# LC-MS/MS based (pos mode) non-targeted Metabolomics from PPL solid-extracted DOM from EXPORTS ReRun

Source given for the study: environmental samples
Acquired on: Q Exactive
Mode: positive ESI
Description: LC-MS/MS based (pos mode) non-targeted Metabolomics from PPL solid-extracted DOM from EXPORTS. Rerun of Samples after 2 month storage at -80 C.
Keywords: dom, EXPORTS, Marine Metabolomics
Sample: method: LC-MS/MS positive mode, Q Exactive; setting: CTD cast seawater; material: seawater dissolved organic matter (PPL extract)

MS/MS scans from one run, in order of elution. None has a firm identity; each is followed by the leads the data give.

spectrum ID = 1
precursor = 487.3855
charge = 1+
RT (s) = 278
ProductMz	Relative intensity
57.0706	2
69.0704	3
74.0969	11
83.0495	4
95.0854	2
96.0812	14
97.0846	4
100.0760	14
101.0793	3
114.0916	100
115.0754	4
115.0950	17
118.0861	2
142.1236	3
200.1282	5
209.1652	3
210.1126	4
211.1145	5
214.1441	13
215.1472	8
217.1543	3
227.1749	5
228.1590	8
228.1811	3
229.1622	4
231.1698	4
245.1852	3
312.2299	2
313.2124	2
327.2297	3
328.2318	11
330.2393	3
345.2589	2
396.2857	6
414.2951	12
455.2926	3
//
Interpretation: By mass alone: 114.0916 C6H12NO+, 100.0760 C5H10NO+, 96.0812 C6H10N+, 74.0969 C4H12N+. Candidate ion formulas, none certain: C25H51N4O5+, score 0.09.

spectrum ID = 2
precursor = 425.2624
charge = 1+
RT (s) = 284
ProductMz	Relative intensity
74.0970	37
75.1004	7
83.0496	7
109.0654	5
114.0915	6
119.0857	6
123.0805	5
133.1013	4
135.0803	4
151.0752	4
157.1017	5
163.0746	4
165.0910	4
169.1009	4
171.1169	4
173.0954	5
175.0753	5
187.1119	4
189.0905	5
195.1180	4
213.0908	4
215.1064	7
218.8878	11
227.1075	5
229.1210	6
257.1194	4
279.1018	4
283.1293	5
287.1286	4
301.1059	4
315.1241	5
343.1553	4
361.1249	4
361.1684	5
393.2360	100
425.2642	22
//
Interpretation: Ion formula probably C20H38N2NaO6+. This ion alone may not settle the call.

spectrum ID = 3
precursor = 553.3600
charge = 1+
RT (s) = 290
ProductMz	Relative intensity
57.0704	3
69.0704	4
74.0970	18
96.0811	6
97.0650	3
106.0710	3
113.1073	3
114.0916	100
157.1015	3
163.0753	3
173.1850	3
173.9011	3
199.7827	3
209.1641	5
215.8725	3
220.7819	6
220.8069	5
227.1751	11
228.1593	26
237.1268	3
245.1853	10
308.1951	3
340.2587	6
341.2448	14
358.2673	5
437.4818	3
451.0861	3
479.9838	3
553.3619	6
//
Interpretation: By mass alone: 114.0916 C6H12NO+, 96.0811 C6H10N+, 74.0970 C4H12N+.

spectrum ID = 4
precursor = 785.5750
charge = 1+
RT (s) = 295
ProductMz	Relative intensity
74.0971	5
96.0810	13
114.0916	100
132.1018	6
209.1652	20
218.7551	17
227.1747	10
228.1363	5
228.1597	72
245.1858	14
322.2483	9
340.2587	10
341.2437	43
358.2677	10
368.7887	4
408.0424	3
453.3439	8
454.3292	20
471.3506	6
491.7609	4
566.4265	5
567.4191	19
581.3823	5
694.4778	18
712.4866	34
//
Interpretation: By mass alone: 114.0916 C6H12NO+, 96.0810 C6H10N+.

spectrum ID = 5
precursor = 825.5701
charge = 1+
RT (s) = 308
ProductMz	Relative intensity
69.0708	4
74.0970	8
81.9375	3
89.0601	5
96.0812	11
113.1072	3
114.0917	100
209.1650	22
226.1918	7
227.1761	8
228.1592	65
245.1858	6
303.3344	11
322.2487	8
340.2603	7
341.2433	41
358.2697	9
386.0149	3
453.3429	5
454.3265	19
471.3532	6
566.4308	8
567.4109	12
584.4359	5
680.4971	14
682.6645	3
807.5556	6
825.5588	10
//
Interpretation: By mass alone: 114.0917 C6H12NO+, 96.0812 C6H10N+, 89.0601 C4H9O2+, 74.0970 C4H12N+.

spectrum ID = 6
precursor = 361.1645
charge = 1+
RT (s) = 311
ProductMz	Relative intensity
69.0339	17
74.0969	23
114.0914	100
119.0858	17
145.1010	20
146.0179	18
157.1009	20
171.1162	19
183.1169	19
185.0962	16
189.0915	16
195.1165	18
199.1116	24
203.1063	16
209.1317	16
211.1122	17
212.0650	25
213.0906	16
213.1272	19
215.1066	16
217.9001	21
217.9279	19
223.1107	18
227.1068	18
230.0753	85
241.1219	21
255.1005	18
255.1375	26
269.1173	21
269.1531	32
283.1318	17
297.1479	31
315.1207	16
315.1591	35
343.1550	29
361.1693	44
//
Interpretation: The ion is C20H25O6+.

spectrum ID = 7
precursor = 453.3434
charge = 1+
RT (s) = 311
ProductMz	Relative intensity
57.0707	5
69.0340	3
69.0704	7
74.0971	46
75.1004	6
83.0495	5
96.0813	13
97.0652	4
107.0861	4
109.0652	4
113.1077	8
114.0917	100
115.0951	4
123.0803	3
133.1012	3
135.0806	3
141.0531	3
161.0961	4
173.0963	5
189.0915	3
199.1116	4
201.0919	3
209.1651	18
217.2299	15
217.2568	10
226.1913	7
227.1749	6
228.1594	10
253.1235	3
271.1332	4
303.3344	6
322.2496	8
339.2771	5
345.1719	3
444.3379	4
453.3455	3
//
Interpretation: C24H45N4O4+; most likely C24H44N4O4 as [M+H]+. No structure assigned. (p = 0.75).
Chance of each structure for C24H44N4O4 [M+H]+: O=C1CCCCCNC(=O)CCCCCNC(=O)CCCCCNC(=O)CCCCCN1 (0.11); none of these (0.89)
Fragment ions: 57.0707 = C4H9+; 69.0704 = C5H9+; 74.0971 = C4H12N+; 83.0495 = C5H7O+; 96.0813 = C6H10N+; 97.0652 = C6H9O+; 113.1077 = C6H13N2+; 114.0917 = C6H12NO+; 173.0963 = C12H13O+; 199.1116 = C14H15O+; 209.1651 = C12H21N2O+; 226.1913 = C12H24N3O+; 228.1594 = C12H22NO3+; 322.2496 = C18H32N3O2+; 339.2771 = C18H35N4O2+; 453.3455 = C24H45N4O4+ (precursor)

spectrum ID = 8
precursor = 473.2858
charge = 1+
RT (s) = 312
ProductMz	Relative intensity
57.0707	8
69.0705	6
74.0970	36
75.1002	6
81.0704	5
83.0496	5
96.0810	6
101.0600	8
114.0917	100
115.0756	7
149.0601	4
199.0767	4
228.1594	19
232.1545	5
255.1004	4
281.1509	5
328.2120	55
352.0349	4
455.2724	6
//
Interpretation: Candidate ion formulas, none certain: C23H41N2O8+, score 0.84. Top candidate: [M+H]+ of C23H40N2O8. Under C23H41N2O8+: fragments: 328.2120 C17H30NO5+, 281.1509 C14H21N2O4+, 232.1545 C11H22NO4+, 228.1594 C12H22NO3+, 199.0767 C13H11O2+, 149.0601 C9H9O2+, 115.0756 C6H11O2+, 114.0917 C6H12NO+, 101.0600 C5H9O2+, 96.0810 C6H10N+, 83.0496 C5H7O+, 81.0704 C6H9+, 74.0970 C4H12N+, 69.0705 C5H9+, 57.0707 C4H9+.
